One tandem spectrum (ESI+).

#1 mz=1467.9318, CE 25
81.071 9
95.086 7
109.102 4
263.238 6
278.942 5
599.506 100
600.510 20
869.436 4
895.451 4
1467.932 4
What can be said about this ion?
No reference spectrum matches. No formula scored well. Small ions: 95.086 C7H11+, 81.071 C6H9+. RT 15.4 min.

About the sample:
Sample origin: Mus musculus
Instrument: Thermo Q Exactive Plus Orbitrap
Run details: treatment: normal diet; time: 16 weeks; material: liver; method: positive mode, reversed phase C18; genotype: LBP overexpression knock-in (LBP KI/KI)
Title: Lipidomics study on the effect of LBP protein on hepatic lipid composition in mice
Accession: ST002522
